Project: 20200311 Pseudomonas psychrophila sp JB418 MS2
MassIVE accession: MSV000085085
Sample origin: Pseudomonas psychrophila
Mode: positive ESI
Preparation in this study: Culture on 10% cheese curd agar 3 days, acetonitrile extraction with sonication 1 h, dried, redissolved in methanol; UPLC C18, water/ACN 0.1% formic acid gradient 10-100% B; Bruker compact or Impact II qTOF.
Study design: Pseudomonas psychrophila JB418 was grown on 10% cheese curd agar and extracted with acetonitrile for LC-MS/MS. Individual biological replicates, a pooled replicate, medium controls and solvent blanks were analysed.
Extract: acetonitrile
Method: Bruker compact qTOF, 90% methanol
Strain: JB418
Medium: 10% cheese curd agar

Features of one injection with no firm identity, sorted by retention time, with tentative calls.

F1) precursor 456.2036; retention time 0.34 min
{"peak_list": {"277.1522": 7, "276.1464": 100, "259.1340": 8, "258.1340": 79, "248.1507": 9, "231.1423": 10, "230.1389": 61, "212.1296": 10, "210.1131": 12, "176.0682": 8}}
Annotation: Peaks explained: 258.1340 C12H20NO5+, 230.1389 C11H20NO4+. Ion C18H34NO12+, likely [M+H]+ of C18H33NO12; structure open. (p = 0.96).
Ranked candidates for C18H33NO12 [M+H]+: CC(C)CC(NCC1(O)OCC(O)C(OC2OC(CO)C(O)C(O)C2O)C1O)C(=O)O (10%); other (90%)

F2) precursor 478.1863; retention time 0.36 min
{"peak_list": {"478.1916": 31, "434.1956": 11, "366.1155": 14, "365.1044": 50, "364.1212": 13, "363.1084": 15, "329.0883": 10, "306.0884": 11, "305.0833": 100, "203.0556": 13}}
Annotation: Precursor loses CO2 to 434.1956. Ion C18H33NNaO12+, likely [M+Na]+ of C18H33NO12; structure open. A better scan would help confirm this. (p = 0.90)

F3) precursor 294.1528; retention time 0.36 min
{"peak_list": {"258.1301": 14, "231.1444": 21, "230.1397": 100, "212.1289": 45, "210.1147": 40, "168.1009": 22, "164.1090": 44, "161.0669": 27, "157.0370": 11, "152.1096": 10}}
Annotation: Precursor loses 2 H2O to 258.1301. Tentatively CC(C)CC(NC(C=O)C(O)C(O)C(O)CO)C(=O)O or a related isomer (C12H23NO7, [M+H]+). (p = 0.54).
Ranked candidates for C12H23NO7 [M+H]+: CC(C)CC(NC(C=O)C(O)C(O)C(O)CO)C(=O)O (54%); other (46%)

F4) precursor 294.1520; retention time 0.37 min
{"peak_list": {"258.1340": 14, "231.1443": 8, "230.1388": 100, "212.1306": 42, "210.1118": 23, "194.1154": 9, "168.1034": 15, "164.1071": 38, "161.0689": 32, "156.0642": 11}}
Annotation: Tentatively CC(C)CC(NC(C=O)C(O)C(O)C(O)CO)C(=O)O or a related isomer (C12H23NO7, [M+H]+). (p = 0.56).
Ranked candidates for C12H23NO7 [M+H]+: CC(C)CC(NC(C=O)C(O)C(O)C(O)CO)C(=O)O (56%); other (44%)

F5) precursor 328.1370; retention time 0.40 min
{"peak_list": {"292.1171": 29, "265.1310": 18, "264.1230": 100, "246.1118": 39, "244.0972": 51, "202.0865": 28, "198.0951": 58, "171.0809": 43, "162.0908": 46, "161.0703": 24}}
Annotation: Precursor loses 2 H2O to 292.1171. Ion C15H22NO7+, likely [M+H]+ of C15H21NO7; structure open. (p = 0.87)

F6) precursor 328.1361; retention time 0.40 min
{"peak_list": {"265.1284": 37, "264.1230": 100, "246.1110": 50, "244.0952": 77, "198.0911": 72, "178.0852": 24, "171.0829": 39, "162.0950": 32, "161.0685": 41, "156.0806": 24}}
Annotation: Ion C15H22NO7+, likely [M+H]+ of C15H21NO7; structure open. (p = 0.88)

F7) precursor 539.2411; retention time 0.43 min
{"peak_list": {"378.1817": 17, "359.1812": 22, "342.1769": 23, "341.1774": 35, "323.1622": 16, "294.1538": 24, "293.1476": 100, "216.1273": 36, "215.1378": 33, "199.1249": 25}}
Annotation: Precursor loses C12H20O10 to 215.1378. No confident formula. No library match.

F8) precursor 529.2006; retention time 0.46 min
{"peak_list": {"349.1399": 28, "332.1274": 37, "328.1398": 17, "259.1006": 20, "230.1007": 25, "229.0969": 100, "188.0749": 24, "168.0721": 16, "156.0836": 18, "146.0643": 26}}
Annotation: Ion C23H33N2O12+, likely [M+H]+ of C23H32N2O12; structure open. A better scan would help confirm this. (p = 0.93)

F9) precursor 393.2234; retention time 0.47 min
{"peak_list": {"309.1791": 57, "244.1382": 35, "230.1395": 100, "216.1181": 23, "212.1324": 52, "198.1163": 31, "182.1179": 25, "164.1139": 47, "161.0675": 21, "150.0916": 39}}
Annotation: Ion C17H33N2O8+, likely [M+H]+ of C17H32N2O8; structure open. A better scan would help confirm this. (p = 0.87)

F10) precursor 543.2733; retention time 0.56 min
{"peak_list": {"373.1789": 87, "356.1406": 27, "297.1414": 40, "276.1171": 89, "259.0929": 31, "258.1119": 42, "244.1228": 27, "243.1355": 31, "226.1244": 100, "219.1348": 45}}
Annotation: Ion C23H39N6O9+, likely [M+H]+ of C23H38N6O9; structure open. A better scan would help confirm this. (p = 0.88)

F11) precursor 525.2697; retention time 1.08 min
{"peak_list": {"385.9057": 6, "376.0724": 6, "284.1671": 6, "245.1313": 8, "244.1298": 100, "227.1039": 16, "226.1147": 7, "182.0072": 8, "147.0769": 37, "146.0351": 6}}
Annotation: Peaks explained: 244.1298 C10H18N3O4+, 226.1147 C5H16N5O5+, 147.0769 C5H11N2O3+. Ion C23H37N6O8+, likely [M+H]+ of C23H36N6O8; structure open. Likely class: Polypeptides. (p = 0.85).
Ranked candidates for C23H36N6O8 [M+H]+: CC(C)CC(NC(=O)CNC(=O)C1CCC(=O)N1)C(=O)N1CCCC1C(=O)NC(CCC(N)=O)C(=O)O (in silico) (6%); CCC(C)C(NC(=O)CNC(=O)C1CCC(=O)N1)C(=O)N1CCCC1C(=O)NC(CCC(N)=O)C(=O)O (in silico) (4%); other (90%)

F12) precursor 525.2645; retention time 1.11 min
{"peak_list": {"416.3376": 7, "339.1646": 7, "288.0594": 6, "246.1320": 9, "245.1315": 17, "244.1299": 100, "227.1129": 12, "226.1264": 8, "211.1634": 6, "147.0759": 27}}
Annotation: Ion C23H37N6O8+, likely [M+H]+ of C23H36N6O8; structure open. Likely class: Polypeptides. A better scan would help confirm this. (p = 0.84)

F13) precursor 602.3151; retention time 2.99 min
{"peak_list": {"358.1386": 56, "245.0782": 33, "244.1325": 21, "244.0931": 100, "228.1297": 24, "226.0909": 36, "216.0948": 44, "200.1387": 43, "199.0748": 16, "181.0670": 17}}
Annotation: Tentatively CC(C)CC(NC(=O)C(CC(C)C)NC(=O)C(CC(N)=O)NC(=O)C(CCC(=O)O)NC(=O)C(N)CC(N)=O)C(=O)O or a related isomer (C25H43N7O10, [M+H]+). A better scan would help confirm this. (p = 0.51).
Ranked candidates for C25H43N7O10 [M+H]+: CC(C)CC(NC(=O)C(CC(C)C)NC(=O)C(CC(N)=O)NC(=O)C(CCC(=O)O)NC(=O)C(N)CC(N)=O)C(=O)O (16%); other (84%)

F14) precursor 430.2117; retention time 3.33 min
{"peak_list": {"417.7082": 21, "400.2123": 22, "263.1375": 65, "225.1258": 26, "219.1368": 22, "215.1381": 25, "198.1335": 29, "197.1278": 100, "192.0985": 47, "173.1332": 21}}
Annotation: Low-mass fragments fit 173.1332 C13H17+. No confident formula. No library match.

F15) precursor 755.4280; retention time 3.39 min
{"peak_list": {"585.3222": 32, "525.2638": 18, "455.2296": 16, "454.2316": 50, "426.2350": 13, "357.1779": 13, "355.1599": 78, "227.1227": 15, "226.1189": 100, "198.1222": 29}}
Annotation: Ion C34H59N8O11+, likely [M+H]+ of C34H58N8O11; structure open. A better scan would help confirm this. (p = 0.84)

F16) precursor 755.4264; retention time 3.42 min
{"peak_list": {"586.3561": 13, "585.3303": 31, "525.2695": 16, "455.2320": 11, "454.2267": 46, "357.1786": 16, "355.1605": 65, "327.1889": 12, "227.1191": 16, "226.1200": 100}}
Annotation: Ion C34H59N8O11+, likely [M+H]+ of C34H58N8O11; structure open. A better scan would help confirm this. (p = 0.84)

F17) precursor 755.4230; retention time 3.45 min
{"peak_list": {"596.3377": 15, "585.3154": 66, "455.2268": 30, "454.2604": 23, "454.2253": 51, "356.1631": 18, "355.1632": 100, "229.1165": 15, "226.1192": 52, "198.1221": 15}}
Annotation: Ion C34H59N8O11+, likely [M+H]+ of C34H58N8O11; structure open. (p = 0.84)

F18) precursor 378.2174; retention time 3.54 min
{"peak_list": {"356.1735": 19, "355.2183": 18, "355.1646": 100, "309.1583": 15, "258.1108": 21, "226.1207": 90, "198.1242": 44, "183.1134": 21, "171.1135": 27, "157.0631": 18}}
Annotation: Tentative composition C23H28N3O2+. Some main peaks are unassigned, so the spectrum may be mixed.

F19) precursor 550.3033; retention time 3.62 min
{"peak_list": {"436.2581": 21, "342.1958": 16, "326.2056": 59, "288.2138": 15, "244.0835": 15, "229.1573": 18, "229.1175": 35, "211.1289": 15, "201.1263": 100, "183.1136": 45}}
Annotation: No confident formula. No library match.

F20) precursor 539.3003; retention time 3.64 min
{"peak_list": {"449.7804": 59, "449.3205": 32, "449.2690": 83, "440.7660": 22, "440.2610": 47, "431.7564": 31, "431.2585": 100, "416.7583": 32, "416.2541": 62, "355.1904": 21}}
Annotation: Tentative composition C32H43O7+. Some main peaks are unassigned, so the spectrum may be mixed.

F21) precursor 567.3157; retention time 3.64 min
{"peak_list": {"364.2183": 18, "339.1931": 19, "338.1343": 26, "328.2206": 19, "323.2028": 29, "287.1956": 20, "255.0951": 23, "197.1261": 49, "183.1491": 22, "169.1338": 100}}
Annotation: Ranked ion formulas (unconfirmed): C29H44N4NaO6+ (score 0.08, explains 96%). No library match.

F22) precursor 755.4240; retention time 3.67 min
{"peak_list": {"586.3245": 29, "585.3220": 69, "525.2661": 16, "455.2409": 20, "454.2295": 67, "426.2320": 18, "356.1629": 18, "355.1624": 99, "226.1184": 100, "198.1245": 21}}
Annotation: Ion C34H59N8O11+, likely [M+H]+ of C34H58N8O11; structure open. (p = 0.86)

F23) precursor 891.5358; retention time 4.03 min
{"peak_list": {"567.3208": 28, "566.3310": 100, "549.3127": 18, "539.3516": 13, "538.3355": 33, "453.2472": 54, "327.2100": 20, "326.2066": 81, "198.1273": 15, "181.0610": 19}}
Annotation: Tentatively CCC(C)C(NC(=O)C(CC(N)=O)NC(=O)C(CCC(N)=O)NC(=O)C1CCCN1C(=O)C(N)CC(C)C)C(=O)N1CCCC1C(=O)N1CCCC1C(=O)NC(CC(C)C)C(=O)O or a related isomer (C42H70N10O11, [M+H]+). A better scan would help confirm this. (p = 0.50).
Ranked candidates for C42H70N10O11 [M+H]+: CCC(C)C(NC(=O)C(CC(N)=O)NC(=O)C(CCC(N)=O)NC(=O)C1CCCN1C(=O)C(N)CC(C)C)C(=O)N1CCCC1C(=O)N1CCCC1C(=O)NC(CC(C)C)C(=O)O (10%); other (90%)

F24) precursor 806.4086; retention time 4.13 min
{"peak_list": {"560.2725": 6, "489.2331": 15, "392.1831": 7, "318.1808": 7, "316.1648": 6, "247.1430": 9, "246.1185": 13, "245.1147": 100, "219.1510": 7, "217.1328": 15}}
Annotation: Assigned ions: 318.1808 C17H24N3O3+, 316.1648 C17H22N3O3+, 247.1430 C14H19N2O2+, 217.1328 C13H17N2O+. Tentatively CC(NC(=O)C(NC(=O)C(N)Cc1ccccc1)C(C)C)C(=O)N1CCCC1C(=O)NC(Cc1ccccc1)C(=O)N1CCCC1C(=O)NC(CCC(=O)O)C(=O)O or a related isomer (C41H55N7O10, [M+H]+). Likely class: Carboxylic acids and derivatives. (p = 0.59).
Ranked candidates for C41H55N7O10 [M+H]+: CC(NC(=O)C(NC(=O)C(N)Cc1ccccc1)C(C)C)C(=O)N1CCCC1C(=O)NC(Cc1ccccc1)C(=O)N1CCCC1C(=O)NC(CCC(=O)O)C(=O)O (59%); other (41%)

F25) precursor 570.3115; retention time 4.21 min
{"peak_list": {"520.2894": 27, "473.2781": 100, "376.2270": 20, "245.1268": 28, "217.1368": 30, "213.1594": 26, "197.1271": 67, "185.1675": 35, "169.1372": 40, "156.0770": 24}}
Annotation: Tentative composition C26H44N5O9+. This spectrum alone may not be enough to confirm it. (p = 0.54)

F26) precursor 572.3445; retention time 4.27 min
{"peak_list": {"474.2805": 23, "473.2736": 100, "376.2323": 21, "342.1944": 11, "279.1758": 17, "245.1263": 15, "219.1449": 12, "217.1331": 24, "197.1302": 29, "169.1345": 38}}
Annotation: Tentative composition C30H46N5O6+. (p = 0.67)

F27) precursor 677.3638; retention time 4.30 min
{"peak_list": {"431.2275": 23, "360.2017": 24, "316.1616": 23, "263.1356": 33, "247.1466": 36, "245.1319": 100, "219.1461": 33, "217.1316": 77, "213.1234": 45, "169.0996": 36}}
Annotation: Assigned ions: 247.1466 C19H19+, 245.1319 C19H17+, 213.1234 C10H17N2O3+. Tentative composition C36H49N6O7+. (p = 0.57).
Ranked candidates for C36H48N6O7 [M+H]+: CC(NC(=O)C(NC(=O)C(N)Cc1ccccc1)C(C)C)C(=O)N1CCCC1C(=O)NC(Cc1ccccc1)C(=O)N1CCCC1C(=O)O (45%); other (55%)

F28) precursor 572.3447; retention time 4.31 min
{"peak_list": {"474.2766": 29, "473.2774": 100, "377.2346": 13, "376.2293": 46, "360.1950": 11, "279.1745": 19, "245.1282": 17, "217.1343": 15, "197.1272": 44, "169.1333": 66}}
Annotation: Tentatively CC(C)CC(NC(=O)C(Cc1ccccc1)NC(=O)C1CCCN1C(=O)C1CCCN1C(=O)C(N)C(C)C)C(=O)O or a related isomer (C30H45N5O6, [M+H]+). Likely class: Polypeptides. (p = 0.52).
Ranked candidates for C30H45N5O6 [M+H]+: CC(C)CC(NC(=O)C(Cc1ccccc1)NC(=O)C1CCCN1C(=O)C1CCCN1C(=O)C(N)C(C)C)C(=O)O (30%); CCC(C)C(NC(=O)C(Cc1ccccc1)NC(=O)C1CCCN1C(=O)C1CCCN1C(=O)C(N)C(C)C)C(=O)O (in silico) (3%); other (67%)

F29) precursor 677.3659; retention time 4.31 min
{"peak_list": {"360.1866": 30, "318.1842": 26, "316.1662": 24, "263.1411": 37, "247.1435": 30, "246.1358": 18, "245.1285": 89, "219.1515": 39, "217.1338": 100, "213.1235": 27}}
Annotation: [M+H]+ of C36H48N6O7; probably CC(NC(=O)C(NC(=O)C(N)Cc1ccccc1)C(C)C)C(=O)N1CCCC1C(=O)NC(Cc1ccccc1)C(=O)N1CCCC1C(=O)O or a near isomer. Likely class: Polypeptides. (p = 0.72).
Ranked candidates for C36H48N6O7 [M+H]+: CC(NC(=O)C(NC(=O)C(N)Cc1ccccc1)C(C)C)C(=O)N1CCCC1C(=O)NC(Cc1ccccc1)C(=O)N1CCCC1C(=O)O (72%); other (28%)

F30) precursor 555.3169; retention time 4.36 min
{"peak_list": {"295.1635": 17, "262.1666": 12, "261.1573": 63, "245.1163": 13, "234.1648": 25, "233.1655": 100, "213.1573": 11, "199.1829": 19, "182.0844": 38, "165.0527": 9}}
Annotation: Tentative composition C30H43N4O6+. (p = 0.58)

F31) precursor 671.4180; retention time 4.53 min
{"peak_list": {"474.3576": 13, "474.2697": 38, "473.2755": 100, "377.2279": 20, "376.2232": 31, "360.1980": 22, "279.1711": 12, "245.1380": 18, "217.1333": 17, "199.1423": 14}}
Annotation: Tentatively CC(C)CC(NC(=O)C(Cc1ccccc1)NC(=O)C1CCCN1C(=O)C1CCCN1C(=O)C(NC(=O)C(N)C(C)C)C(C)C)C(=O)O or a related isomer (C35H54N6O7, [M+H]+). A better scan would help confirm this. (p = 0.51).
Ranked candidates for C35H54N6O7 [M+H]+: CC(C)CC(NC(=O)C(Cc1ccccc1)NC(=O)C1CCCN1C(=O)C1CCCN1C(=O)C(NC(=O)C(N)C(C)C)C(C)C)C(=O)O (51%); CCC(C)C(NC(=O)C(Cc1ccccc1)NC(=O)C1CCCN1C(=O)C1CCCN1C(=O)C(NC(=O)C(N)C(C)C)C(C)C)C(=O)O (in silico) (4%); other (45%)

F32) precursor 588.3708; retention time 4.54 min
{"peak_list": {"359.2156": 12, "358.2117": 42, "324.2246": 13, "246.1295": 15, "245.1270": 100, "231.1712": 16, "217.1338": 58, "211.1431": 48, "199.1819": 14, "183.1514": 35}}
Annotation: Tentatively CCC(C)C(NC(=O)C1CCCN1C(=O)C(N)Cc1ccccc1)C(=O)NC(CC(C)C)C(=O)NC(C(=O)O)C(C)C or a related isomer (C31H49N5O6, [M+H]+). (p = 0.52).
Ranked candidates for C31H49N5O6 [M+H]+: CCC(C)C(NC(=O)C(NC(=O)C1CCCN1C(=O)C(N)Cc1ccccc1)C(C)CC)C(=O)NC(C(=O)O)C(C)C (15%); CCC(C)C(NC(=O)C1CCCN1C(=O)C(N)Cc1ccccc1)C(=O)NC(CC(C)C)C(=O)NC(C(=O)O)C(C)C (4%); other (81%)

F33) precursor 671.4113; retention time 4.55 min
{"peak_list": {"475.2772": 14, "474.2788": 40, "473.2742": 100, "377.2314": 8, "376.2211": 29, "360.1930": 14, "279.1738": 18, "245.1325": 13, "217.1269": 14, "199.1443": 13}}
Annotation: Tentatively CC(C)CC(NC(=O)C(Cc1ccccc1)NC(=O)C1CCCN1C(=O)C1CCCN1C(=O)C(NC(=O)C(N)C(C)C)C(C)C)C(=O)O or a related isomer (C35H54N6O7, [M+H]+). (p = 0.54).
Ranked candidates for C35H54N6O7 [M+H]+: CC(C)CC(NC(=O)C(Cc1ccccc1)NC(=O)C1CCCN1C(=O)C1CCCN1C(=O)C(NC(=O)C(N)C(C)C)C(C)C)C(=O)O (54%); CCC(C)C(NC(=O)C(Cc1ccccc1)NC(=O)C1CCCN1C(=O)C1CCCN1C(=O)C(NC(=O)C(N)C(C)C)C(C)C)C(=O)O (in silico) (5%); other (41%)

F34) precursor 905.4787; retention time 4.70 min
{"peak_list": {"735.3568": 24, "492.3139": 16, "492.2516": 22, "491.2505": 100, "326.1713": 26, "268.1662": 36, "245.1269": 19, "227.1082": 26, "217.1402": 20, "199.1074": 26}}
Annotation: Tentative composition C46H65N8O11+. Likely class: Carboxylic acids and derivatives. (p = 0.80).
Ranked candidates for C46H64N8O11 [M+H]+: CC(NC(=O)C(N)C(C)C)C(=O)N1CCCC1C(=O)NC(Cc1ccccc1)C(=O)N1CCCC1C(=O)NC(CCC(=O)O)C(=O)NC(C(=O)NC(Cc1ccccc1)C(=O)O)C(C)C (18%); CC(NC(=O)C(NC(=O)C(N)Cc1ccccc1)C(C)C)C(=O)N1CCCC1C(=O)NC(Cc1ccccc1)C(=O)N1CCCC1C(=O)NC(CCC(=O)O)C(=O)NC(C(=O)O)C(C)C (4%); other (78%)
